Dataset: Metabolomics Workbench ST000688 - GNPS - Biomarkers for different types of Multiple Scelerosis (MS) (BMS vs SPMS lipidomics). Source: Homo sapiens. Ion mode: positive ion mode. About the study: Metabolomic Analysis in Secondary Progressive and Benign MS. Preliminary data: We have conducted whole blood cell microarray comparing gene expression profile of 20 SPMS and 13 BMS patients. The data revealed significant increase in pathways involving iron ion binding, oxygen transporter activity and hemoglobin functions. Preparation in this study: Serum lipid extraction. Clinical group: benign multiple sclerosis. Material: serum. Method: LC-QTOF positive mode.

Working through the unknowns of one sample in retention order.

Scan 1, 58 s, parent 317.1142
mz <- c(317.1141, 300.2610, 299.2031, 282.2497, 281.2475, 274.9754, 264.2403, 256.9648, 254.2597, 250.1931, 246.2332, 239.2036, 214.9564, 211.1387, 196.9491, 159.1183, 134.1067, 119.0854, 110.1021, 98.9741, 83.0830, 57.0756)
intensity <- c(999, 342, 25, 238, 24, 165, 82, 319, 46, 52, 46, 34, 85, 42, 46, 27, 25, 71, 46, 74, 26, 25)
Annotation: Fragments with one fitting formula: 119.0854 C9H11+. No confident formula. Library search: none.

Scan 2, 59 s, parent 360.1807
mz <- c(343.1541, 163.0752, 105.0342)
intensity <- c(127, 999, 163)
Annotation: [M+NH4]+ of C20H22O5; a weak lead is Di(propylene glycol) dibenzoate, CC(COCC(C)OC(=O)c1ccccc1)OC(=O)c1ccccc1 or something close to it.
Annotated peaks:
343.1541 C20H23O5+ (NH3 lost)
163.0752 C10H11O2+ (C10H15NO3 lost)
105.0342 C7H5O+
Possible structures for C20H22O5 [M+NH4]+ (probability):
Di(propylene glycol) dibenzoate, CC(COCC(C)OC(=O)c1ccccc1)OC(=O)c1ccccc1 0.29
2-(2-benzoyloxypropoxy)propyl benzoate, CC(COC(=O)c1ccccc1)OCC(C)OC(=O)c1ccccc1 0.10
2-(1-benzoyloxypropan-2-yloxy)propyl benzoate, CC(COC(=O)c1ccccc1)OC(C)COC(=O)c1ccccc1 0.08
3-(3-benzoyloxypropoxy)propyl benzoate, O=C(OCCCOCCCOC(=O)c1ccccc1)c1ccccc1 0.07
something else 0.46

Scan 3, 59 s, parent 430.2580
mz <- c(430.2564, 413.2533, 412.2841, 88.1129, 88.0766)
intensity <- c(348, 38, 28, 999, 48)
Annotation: Ranked ion formulas (unconfirmed): C25H36NO5+, score 0.56. Under C25H36NO5+: peaks explained: 88.1129 C5H14N+, 88.0766 C4H10NO+. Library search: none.

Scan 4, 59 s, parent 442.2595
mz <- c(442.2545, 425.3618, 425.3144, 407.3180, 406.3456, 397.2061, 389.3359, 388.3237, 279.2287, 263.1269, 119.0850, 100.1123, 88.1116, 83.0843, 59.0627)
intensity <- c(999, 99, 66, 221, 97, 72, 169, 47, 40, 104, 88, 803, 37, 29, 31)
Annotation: Fragments with one fitting formula: 119.0850 C9H11+, 100.1123 C6H14N+. Ranked ion formulas (unconfirmed): C26H36NO5+, score 0.12. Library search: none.

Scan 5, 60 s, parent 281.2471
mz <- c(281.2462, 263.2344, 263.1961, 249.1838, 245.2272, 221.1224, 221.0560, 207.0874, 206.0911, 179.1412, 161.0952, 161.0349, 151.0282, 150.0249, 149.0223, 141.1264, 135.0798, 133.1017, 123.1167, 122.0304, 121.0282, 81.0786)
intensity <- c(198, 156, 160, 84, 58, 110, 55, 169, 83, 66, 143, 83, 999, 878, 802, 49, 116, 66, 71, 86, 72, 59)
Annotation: Ion formula C18H33O2+; adduct and structure open. Another ion of the same compound would help confirm this. Some main peaks are unassigned, so the spectrum may be mixed.

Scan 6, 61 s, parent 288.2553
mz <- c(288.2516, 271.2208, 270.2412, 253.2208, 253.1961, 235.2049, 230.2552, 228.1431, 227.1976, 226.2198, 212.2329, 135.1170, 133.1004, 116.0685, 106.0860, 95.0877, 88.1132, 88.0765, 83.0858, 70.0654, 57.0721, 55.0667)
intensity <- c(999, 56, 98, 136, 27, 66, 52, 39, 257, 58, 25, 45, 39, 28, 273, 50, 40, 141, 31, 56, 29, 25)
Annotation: [M+H]+ of C16H33NO3; a weak lead is Lauryl diethanolamide, CCCCCCCCCCCC(=O)N(CCO)CCO or something close to it. This scan alone may not settle the call.
Annotated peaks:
288.2516 C16H34NO3+ (precursor)
270.2412 C16H32NO2+ (H2O lost)
235.2049 C16H27O+ (2 H2O + NH3 lost)
135.1170 C10H15+ (C6H19NO3 lost)
133.1004 C10H13+ (C6H21NO3 lost)
106.0860 C4H12NO2+ (C12H22O lost)
88.0765 C4H10NO+
83.0858 C6H11+
70.0654 C4H8N+
Possible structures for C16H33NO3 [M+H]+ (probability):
Lauryl diethanolamide, CCCCCCCCCCCC(=O)N(CCO)CCO 0.60
something else 0.40

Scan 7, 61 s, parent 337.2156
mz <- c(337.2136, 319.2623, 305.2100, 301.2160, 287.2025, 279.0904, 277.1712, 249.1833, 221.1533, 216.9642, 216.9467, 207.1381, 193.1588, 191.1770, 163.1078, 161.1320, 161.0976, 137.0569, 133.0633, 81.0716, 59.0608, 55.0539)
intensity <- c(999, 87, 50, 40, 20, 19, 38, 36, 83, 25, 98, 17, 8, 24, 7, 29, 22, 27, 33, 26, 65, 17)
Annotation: Fragments with one fitting formula: 161.1320 C12H17+, 59.0608 C2H7N2+, 55.0539 C4H7+. No confident formula. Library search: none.

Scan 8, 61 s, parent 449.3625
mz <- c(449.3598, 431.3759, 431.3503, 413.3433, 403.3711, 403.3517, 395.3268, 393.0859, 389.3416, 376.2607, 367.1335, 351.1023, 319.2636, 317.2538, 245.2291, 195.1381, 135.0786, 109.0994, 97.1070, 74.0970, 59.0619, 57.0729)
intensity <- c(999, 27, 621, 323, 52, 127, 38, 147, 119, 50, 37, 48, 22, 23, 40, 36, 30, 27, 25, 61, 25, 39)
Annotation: Best ion formula, uncertain: C28H49O4+. This scan alone may not settle the call.
Annotated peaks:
449.3598 C28H49O4+ (precursor)
431.3503 C28H47O3+ (H2O lost)
413.3433 C28H45O2+ (2 H2O lost)
389.3416 C26H45O2+ (C2H4O2 lost)
195.1381 C12H19O2+

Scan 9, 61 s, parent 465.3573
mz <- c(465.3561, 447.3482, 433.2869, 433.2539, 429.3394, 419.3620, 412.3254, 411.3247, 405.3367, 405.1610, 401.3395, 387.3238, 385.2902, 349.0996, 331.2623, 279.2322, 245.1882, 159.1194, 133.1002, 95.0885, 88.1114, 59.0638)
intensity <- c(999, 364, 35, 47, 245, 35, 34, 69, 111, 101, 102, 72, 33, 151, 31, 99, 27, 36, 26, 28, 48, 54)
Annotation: Best ion formula, uncertain: C28H49O5+. This scan alone may not settle the call.
Annotated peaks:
465.3561 C28H49O5+ (precursor)
447.3482 C28H47O4+ (H2O lost)
411.3247 C28H43O2+ (3 H2O lost)
405.3367 C26H45O3+ (C2H4O2 lost)
401.3395 C27H45O2+ (CH2O2 + H2O lost)
387.3238 C26H43O2+ (C2H6O3 lost)
331.2623 C22H35O2+ (C6H14O3 lost)
279.2322 C18H31O2+ (C10H18O3 lost)
245.1882 C17H25O+
133.1002 C10H13+

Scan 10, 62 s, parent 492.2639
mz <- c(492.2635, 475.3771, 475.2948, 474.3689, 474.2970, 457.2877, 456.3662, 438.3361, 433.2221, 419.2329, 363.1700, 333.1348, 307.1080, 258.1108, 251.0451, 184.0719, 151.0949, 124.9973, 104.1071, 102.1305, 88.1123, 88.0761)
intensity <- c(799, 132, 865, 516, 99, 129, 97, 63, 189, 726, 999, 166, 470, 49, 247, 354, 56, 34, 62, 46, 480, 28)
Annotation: Fragments with one fitting formula: 104.1071 C5H14NO+, 88.1123 C5H14N+. No confident formula. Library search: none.

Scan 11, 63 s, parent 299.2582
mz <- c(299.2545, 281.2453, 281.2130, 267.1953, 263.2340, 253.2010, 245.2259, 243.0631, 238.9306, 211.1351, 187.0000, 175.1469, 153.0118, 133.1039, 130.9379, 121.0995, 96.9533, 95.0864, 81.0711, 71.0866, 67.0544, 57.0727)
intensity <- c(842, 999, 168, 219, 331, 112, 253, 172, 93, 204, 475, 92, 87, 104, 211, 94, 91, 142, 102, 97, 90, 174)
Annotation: Neutral losses: H2O to 281.2453, 3 H2O to 245.2259. Fragments with one fitting formula: 95.0864 C7H11+, 67.0544 C5H7+. No confident formula. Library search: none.

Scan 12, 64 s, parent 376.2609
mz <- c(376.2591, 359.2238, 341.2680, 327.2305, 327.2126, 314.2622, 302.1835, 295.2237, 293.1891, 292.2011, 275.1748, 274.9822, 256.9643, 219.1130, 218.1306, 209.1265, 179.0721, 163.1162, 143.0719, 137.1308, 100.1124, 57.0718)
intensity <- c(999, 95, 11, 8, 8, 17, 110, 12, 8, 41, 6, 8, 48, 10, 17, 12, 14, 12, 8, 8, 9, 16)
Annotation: Best ion formula, uncertain: C21H34N3O3+. This spectrum alone may not be enough to confirm it.
Annotated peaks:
376.2591 C21H34N3O3+ (precursor)
302.1835 C17H24N3O2+ (C4H10O lost)
295.2237 C16H29N3O2+•
292.2011 C16H26N3O2+ (C5H8O lost)
275.1748 C16H23N2O2+ (C5H11NO lost)
219.1130 C12H15N2O2+ (C9H19NO lost)
218.1306 C14H18O2+•
209.1265 C11H17N2O2+ (C10H17NO lost)
179.0721 C13H9N+•
100.1124 C6H14N+
Possible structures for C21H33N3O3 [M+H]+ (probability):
CC(C)(C)C(=O)Nc1cc(NC(=O)C(C)(C)C)cc(NC(=O)C(C)(C)C)c1 0.24
something else 0.76

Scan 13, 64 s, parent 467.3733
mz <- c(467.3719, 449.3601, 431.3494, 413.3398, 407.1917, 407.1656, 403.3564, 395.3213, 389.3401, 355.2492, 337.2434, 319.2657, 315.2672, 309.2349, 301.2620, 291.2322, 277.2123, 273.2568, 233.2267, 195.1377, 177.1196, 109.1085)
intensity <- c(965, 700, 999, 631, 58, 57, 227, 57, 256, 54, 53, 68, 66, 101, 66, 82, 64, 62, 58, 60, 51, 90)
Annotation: Ion formula C28H51O5+; adduct and structure open. This scan alone may not settle the call.
Annotated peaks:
467.3719 C28H51O5+ (precursor)
449.3601 C28H49O4+ (H2O lost)
431.3494 C28H47O3+ (2 H2O lost)
413.3398 C28H45O2+ (3 H2O lost)
403.3564 C27H47O2+ (CH2O2 + H2O lost)
389.3401 C26H45O2+ (C2H6O3 lost)
355.2492 C20H35O5+ (C8H16 lost)
291.2322 C19H31O2+ (C9H20O3 lost)
273.2568 C20H33+ (C8H18O5 lost)
233.2267 C17H29+
195.1377 C12H19O2+

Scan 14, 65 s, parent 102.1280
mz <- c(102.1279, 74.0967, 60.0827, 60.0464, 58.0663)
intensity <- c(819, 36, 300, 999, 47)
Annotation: Best ion formula, uncertain: C6H16N+.

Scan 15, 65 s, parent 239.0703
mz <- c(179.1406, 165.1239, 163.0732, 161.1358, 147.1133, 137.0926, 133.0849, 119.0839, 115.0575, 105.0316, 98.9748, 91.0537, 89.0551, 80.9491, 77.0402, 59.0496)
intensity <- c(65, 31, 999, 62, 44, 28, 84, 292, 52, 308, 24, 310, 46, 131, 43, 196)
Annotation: Best ion formula, uncertain: C15H11O3+. This spectrum alone may not be enough to confirm it.

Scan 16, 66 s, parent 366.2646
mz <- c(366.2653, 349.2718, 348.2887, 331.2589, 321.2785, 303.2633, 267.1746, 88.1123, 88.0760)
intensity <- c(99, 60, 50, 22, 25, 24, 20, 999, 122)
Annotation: Best ion formula, uncertain: C21H36NO4+.
Annotated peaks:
366.2653 C21H36NO4+ (precursor)
88.1123 C5H14N+
88.0760 C4H10NO+

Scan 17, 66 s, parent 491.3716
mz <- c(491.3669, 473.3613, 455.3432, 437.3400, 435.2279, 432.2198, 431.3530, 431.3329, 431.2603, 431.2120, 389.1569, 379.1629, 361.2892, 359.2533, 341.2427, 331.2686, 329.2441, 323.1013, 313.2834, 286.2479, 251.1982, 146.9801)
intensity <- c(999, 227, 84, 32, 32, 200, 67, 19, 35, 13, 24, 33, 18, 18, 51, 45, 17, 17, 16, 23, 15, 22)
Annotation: Neutral losses: H2O to 473.3613, 3 H2O to 437.3400. No confident formula. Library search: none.

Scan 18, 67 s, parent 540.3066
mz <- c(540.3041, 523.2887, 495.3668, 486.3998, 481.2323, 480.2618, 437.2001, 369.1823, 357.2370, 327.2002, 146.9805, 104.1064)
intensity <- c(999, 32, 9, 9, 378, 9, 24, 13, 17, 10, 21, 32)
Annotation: Ion C26H48NNaO7P+, likely [M+Na]+ of C26H48NO7P; structure open. Likely class: Glycerophospholipids.
Annotated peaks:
540.3041 C26H48NNaO7P+ (precursor)
481.2323 C23H39NaO7P+ (C3H9N lost)
146.9805 C2H5NaO4P+
104.1064 C5H14NO+

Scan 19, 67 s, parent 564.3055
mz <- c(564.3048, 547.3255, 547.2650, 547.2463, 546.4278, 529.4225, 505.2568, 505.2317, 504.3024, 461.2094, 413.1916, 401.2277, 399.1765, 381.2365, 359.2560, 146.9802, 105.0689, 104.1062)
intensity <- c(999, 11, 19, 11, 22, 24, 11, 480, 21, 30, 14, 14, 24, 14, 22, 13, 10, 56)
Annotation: A weak lead: LPC 20:5, C28H48NO7P, [M+Na]+.
Annotated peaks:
564.3048 C28H48NNaO7P+ (precursor)
505.2317 C25H39NaO7P+ (C3H9N lost)
104.1062 C5H14NO+

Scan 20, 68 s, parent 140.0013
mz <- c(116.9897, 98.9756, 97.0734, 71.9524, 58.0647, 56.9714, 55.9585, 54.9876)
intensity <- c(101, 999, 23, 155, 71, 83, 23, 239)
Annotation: Likely inorganic or metal-containing ion.

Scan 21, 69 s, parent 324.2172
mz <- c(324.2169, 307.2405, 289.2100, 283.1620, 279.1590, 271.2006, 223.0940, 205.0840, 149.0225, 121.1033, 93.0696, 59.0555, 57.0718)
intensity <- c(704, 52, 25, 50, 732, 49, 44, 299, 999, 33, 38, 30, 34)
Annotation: Neutral losses: C2H7N to 279.1590. Ranked ion formulas (unconfirmed): C18H30NO4+, score 0.70. The first would be C18H29NO4 as [M+H]+. Under C18H30NO4+: fragments: 279.1590 C16H23O4+, 149.0225 C8H5O3+. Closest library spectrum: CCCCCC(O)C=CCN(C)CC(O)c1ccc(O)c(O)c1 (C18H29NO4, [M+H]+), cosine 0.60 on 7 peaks; too weak to name it.

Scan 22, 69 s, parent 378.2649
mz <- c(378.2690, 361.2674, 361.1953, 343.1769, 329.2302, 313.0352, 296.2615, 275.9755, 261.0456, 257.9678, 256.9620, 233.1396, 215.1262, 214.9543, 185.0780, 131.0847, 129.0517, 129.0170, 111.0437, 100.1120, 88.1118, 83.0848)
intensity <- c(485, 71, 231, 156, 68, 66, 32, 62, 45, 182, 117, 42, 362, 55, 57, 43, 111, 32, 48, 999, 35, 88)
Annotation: Ion C22H36NO4+, likely [M+H]+ of C22H35NO4; structure open.
Annotated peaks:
215.1262 C11H19O4+ (C11H17N lost)
131.0847 C10H11+
111.0437 C6H7O2+
100.1120 C6H14N+
83.0848 C6H11+
